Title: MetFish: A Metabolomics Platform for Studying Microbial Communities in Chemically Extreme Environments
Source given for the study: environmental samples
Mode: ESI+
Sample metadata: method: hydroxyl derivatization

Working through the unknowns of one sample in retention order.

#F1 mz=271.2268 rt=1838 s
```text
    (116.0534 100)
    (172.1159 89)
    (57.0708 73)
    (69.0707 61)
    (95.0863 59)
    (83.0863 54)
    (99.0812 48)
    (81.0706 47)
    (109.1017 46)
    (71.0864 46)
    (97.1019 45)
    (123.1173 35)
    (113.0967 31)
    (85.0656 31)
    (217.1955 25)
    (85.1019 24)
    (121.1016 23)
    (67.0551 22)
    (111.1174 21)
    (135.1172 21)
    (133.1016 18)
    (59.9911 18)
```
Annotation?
The ion is C16H31O3+. Estimated probability 0.99.
Assigned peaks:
57.0708 C4H9+
67.0551 C5H7+
69.0707 C5H9+
71.0864 C5H11+
81.0706 C6H9+
83.0863 C6H11+
85.0656 C5H9O+
85.1019 C6H13+
95.0863 C7H11+
97.1019 C7H13+
99.0812 C6H11O+
109.1017 C8H13+
111.1174 C8H15+
113.0967 C7H13O+
121.1016 C9H13+
123.1173 C9H15+
133.1016 C10H13+
135.1172 C10H15+
217.1955 C16H25+ (3 H2O lost)
Ranked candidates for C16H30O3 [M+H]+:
9-Oxohexadecanoic acid, CCCCCCCC(=O)CCCCCCCC(=O)O, p=0.12
10-keto palmitic acid, CCCCCCC(=O)CCCCCCCCC(=O)O, p=0.05
other, p=0.83

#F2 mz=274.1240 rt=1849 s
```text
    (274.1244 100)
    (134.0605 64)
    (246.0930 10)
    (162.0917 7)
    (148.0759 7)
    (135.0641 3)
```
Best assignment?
Losses from the precursor: C2H4 to 246.0930. Formula candidates: C16H17FNO2+ 0.41; C19H16NO+ 0.33.

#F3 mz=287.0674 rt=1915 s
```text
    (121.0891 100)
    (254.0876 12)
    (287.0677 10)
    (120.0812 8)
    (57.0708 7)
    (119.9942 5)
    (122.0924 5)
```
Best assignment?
By mass alone: 57.0708 C4H9+. Formula candidates: C15H15N2S2+ 0.33.

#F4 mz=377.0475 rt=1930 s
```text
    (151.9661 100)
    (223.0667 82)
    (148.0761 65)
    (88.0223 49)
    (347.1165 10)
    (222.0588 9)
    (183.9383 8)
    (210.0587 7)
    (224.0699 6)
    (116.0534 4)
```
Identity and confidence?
Formula candidates: C13H17N2O7S2+ 0.19.

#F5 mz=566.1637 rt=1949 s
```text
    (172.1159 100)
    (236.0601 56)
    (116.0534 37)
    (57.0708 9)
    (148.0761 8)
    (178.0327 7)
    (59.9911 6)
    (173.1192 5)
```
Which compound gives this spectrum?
By mass alone: 57.0708 C4H9+. Formula candidates: C33H28NO6S+ 0.09.

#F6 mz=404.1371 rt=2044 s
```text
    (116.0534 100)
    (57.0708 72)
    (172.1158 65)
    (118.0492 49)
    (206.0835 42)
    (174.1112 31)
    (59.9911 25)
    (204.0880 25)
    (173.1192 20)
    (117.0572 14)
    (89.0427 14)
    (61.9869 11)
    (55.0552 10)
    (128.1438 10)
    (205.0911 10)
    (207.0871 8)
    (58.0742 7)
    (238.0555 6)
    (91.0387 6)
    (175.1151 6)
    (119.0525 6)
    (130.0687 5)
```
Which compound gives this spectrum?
By mass alone: 128.1438 C8H18N+, 118.0492 C4H8NO3+, 91.0387 C3H7O3+, 57.0708 C4H9+, 55.0552 C4H7+. Formula candidates: C17H26NO8S+ 0.29.

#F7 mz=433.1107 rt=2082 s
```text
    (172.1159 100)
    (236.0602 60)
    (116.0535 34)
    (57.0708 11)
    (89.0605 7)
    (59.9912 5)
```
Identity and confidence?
By mass alone: 89.0605 C4H9O2+, 57.0708 C4H9+.

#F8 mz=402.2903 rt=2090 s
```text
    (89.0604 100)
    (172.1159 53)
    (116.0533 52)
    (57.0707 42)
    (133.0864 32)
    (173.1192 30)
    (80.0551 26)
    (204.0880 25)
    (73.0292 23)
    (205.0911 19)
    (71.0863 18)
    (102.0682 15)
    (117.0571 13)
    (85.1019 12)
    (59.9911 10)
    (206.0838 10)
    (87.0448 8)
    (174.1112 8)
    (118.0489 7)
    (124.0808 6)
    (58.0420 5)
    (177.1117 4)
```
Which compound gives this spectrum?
By mass alone: 118.0489 C4H8NO3+, 89.0604 C4H9O2+, 87.0448 C4H7O2+, 85.1019 C6H13+, 73.0292 C3H5O2+, 71.0863 C5H11+, 57.0707 C4H9+.

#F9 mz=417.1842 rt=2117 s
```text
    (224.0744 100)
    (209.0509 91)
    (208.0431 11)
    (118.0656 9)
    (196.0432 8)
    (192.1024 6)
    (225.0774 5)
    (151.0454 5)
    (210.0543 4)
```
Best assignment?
Ion C22H29N2O4S+, likely [M+H]+ of C22H28N2O4S; structure open. Estimated probability 0.73.
Assigned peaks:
118.0656 C8H8N+
192.1024 C11H14NO2+
196.0432 C9H10NO2S+
208.0431 C10H10NO2S+

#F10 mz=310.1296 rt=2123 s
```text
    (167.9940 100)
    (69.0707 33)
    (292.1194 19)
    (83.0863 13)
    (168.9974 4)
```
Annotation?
Ion C16H24NOS2+, likely [M+H]+ of C16H23NOS2; structure open. Likely class: Benzothiazoles. Estimated probability 0.79.
Assigned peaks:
69.0707 C5H9+
83.0863 C6H11+
167.9940 C7H6NS2+
292.1194 C16H22NS2+ (H2O lost)

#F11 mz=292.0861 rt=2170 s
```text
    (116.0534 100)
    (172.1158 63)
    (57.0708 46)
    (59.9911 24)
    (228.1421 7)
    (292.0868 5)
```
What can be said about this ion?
Losses from the precursor: C6H8O6 to 116.0534. By mass alone: 57.0708 C4H9+. Formula candidates: C11H18NO6S+ 0.25.

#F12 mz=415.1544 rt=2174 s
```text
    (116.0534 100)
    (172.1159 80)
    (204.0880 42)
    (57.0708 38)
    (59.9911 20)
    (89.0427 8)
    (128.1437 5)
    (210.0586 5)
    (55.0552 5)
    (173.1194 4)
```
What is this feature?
By mass alone: 128.1437 C8H18N+, 57.0708 C4H9+.

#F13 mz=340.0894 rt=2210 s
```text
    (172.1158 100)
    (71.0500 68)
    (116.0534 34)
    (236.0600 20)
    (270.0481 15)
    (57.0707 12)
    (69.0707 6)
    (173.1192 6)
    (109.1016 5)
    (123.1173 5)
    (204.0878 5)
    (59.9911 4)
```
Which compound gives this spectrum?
By mass alone: 69.0707 C5H9+, 57.0707 C4H9+. Formula candidates: C12H22NO6S2+ 0.14.

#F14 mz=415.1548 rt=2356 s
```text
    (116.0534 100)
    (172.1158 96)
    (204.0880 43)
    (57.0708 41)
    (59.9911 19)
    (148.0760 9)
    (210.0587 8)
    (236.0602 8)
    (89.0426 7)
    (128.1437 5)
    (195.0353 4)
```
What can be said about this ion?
By mass alone: 128.1437 C8H18N+, 57.0708 C4H9+.

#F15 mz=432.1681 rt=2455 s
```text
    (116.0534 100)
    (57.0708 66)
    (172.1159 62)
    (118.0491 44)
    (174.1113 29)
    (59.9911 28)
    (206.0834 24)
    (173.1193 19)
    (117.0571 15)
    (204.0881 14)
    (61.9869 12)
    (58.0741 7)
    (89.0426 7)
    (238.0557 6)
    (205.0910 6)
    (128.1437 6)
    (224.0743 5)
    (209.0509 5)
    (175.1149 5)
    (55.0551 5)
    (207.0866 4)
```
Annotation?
By mass alone: 128.1437 C8H18N+, 118.0491 C4H8NO3+, 57.0708 C4H9+. Formula candidates: C19H30NO8S+ 0.18.

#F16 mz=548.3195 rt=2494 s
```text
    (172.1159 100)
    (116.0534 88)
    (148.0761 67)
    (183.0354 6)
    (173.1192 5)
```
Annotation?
Formula candidates: C34H46NO3S+ 0.49.

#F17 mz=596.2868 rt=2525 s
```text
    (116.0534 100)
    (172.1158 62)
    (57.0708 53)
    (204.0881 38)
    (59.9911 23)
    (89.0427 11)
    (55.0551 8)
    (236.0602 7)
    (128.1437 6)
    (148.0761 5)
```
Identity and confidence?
By mass alone: 128.1437 C8H18N+, 57.0708 C4H9+, 55.0551 C4H7+. Formula candidates: C30H46NO9S+ 0.16.

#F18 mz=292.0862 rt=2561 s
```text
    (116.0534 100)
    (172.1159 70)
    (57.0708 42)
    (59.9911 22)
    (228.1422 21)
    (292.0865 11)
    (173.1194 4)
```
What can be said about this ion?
Losses from the precursor: C6H8O6 to 116.0534. By mass alone: 57.0708 C4H9+. Formula candidates: C11H18NO6S+ 0.19.

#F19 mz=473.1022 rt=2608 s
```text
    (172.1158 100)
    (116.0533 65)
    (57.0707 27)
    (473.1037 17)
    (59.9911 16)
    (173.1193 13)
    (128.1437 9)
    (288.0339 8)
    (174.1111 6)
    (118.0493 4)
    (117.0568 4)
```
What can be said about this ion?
By mass alone: 128.1437 C8H18N+, 57.0707 C4H9+.

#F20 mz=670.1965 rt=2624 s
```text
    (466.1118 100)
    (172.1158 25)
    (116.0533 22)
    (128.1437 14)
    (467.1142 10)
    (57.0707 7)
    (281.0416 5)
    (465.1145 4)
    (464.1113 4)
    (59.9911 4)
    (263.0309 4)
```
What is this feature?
By mass alone: 128.1437 C8H18N+, 57.0707 C4H9+. Formula candidates: C26H40NO17S+ 0.08.
